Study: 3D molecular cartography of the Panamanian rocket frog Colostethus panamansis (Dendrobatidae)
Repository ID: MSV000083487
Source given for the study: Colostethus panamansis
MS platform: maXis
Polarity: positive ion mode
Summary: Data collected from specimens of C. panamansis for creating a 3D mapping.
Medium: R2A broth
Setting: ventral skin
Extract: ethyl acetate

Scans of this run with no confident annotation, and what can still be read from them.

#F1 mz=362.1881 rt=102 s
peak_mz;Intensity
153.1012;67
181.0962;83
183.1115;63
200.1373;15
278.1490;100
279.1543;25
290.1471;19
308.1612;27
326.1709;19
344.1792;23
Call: Losses from the precursor: H2O to 344.1792, C6H10O5 to 200.1373.

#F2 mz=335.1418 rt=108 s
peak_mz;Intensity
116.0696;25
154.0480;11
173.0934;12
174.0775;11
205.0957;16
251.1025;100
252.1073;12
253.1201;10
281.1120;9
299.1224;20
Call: Losses from the precursor: 2 H2O to 299.1224. Low-mass fragments fit 116.0696 C5H10NO2+.

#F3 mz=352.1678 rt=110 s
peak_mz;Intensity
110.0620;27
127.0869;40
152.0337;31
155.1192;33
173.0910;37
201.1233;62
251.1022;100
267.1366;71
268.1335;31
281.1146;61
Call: Tentative formulas, best first: C17H23FN3O4+ (92% of fragment height). Top candidate: [M+H]+ of C17H22FN3O4. If C17H23FN3O4+: fragments: 251.1022 C12H15N2O4+, 201.1233 C9H17N2O3+, 173.0910 C7H13N2O3+, 155.1192 C8H15N2O+, 127.0869 C6H11N2O+, 110.0620 C3H9FNO2+.

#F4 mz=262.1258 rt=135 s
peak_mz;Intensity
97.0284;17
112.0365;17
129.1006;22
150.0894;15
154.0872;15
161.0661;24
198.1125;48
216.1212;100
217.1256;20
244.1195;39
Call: Tentative composition C11H20NO6+. This scan alone may not settle the call.
Fragment ions: m/z 97.0284 C5H5O2+ | m/z 154.0872 C8H12NO2+ | m/z 198.1125 C10H16NO3+ (loss of CH2O2 + H2O) | m/z 216.1212 C10H18NO4+ (loss of CH2O2) | m/z 244.1195 C11H18NO5+ (loss of H2O)

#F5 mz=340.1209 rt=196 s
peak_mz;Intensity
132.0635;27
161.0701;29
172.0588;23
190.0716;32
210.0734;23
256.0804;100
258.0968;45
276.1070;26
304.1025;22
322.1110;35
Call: Losses from the precursor: H2O to 322.1110, CH2O2 + H2O to 276.1070.

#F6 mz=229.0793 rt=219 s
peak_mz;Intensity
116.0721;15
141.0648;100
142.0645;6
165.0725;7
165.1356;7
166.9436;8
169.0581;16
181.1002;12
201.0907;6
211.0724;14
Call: Losses from the precursor: C2H4O2 to 169.0581. Low-mass fragments fit 116.0721 C5H10NO2+. Tentative formulas, best first: C9H13N2O5+ (36% of fragment height); C10H11F2N2O2+ (45% of fragment height).

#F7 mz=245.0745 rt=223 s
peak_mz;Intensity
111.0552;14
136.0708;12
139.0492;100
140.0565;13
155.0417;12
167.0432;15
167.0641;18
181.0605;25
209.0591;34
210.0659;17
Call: Not annotated.

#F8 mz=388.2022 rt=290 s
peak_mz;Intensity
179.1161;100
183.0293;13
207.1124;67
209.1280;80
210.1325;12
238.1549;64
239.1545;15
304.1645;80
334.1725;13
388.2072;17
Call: Losses from the precursor: 3 H2O to 334.1725.

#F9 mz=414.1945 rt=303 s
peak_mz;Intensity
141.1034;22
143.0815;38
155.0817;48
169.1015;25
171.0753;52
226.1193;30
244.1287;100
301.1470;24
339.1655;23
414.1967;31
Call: Losses from the precursor: C2H5NO2 to 339.1655.

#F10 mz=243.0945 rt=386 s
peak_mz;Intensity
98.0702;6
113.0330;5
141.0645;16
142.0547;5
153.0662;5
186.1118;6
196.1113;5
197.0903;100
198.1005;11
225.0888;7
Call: Losses from the precursor: CH2O2 to 197.0903. Low-mass fragments fit 113.0330 C4H5N2O2+.

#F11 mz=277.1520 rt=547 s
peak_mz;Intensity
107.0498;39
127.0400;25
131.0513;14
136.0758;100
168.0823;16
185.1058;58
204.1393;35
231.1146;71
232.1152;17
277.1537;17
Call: Tentatively Cyclo(Tyr-Leu), CC(C)CC1NC(=O)C(Cc2ccc(O)cc2)NC1=O or a related isomer (C15H20N2O3, [M+H]+). This scan alone may not settle the call.
Candidates for C15H20N2O3 [M+H]+, with the chance of each: Cyclo(Tyr-Leu), CC(C)CC1NC(=O)C(Cc2ccc(O)cc2)NC1=O (0.43) | CCC(C)C1NC(=O)C(Cc2ccc(O)cc2)NC1=O (0.12) | none of these (0.45)
Fragment ions: m/z 107.0498 C7H7O+ | m/z 127.0400 C6H7O3+ | m/z 136.0758 C8H10NO+ | m/z 168.0823 C12H10N+ | m/z 185.1058 C12H13N2+ (loss of C3H8O3) | m/z 204.1393 C13H18NO+ (loss of C2H3NO2) | m/z 231.1146 C13H15N2O2+ (loss of C2H6O) | m/z 277.1537 precursor

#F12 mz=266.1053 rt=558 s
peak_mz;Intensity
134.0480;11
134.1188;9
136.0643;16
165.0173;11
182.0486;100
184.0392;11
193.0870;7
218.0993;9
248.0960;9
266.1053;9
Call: C11H16N5OS+; most likely C11H15N5OS as [M+H]+. No structure assigned. This scan alone may not settle the call.
Candidates for C11H15N5OS [M+H]+, with the chance of each: CSc1nc(NCC=C(C)CO)c2[nH]cnc2n1 (0.51) | none of these (0.49)
Fragment ions: m/z 182.0486 C6H8N5S+ (loss of C5H8O) | m/z 248.0960 C11H14N5S+ (loss of H2O) | m/z 266.1053 precursor

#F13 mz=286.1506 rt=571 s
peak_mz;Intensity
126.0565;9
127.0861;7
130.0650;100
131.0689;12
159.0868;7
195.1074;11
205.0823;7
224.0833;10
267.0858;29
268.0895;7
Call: No annotation.

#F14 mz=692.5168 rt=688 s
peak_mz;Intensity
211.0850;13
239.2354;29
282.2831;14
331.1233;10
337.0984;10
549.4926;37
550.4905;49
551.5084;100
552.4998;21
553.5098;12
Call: Tentative composition C37H75NO8P+.
Fragment ions: m/z 239.2354 C16H31O+ | m/z 549.4926 C35H65O4+ | m/z 550.4905 C31H69NO4P+ | m/z 551.5084 C35H67O4+ | m/z 552.4998 C34H66NO4+

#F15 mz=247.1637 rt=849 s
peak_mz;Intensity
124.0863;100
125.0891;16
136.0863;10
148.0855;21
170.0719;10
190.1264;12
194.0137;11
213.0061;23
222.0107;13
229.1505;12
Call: Tentative composition C12H19N6+. This scan alone may not settle the call.
Fragment ions: m/z 124.0863 C6H10N3+ | m/z 136.0863 C7H10N3+ | m/z 148.0855 C8H10N3+ (loss of C4H9N3)

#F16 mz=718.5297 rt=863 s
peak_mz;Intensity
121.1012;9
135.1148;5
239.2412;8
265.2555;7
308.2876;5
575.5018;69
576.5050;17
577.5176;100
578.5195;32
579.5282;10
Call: Tentative composition C39H77NO8P+. This scan alone may not settle the call.
Fragment ions: m/z 121.1012 C9H13+ | m/z 265.2555 C18H33O+ | m/z 577.5176 C37H69O4+

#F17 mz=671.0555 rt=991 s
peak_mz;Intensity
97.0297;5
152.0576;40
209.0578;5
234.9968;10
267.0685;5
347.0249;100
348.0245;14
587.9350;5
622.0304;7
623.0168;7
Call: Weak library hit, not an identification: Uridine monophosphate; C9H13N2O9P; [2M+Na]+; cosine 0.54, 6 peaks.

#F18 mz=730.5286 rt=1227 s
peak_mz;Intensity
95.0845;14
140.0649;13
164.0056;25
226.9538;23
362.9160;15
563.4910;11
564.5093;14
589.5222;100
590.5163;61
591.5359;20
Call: No confident match or formula.

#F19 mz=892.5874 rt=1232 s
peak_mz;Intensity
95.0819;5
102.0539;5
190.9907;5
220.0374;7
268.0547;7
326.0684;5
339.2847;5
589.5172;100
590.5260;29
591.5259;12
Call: Tentative composition C46H87NO13P+.
Fragment ions: m/z 590.5260 C34H73NO4P+
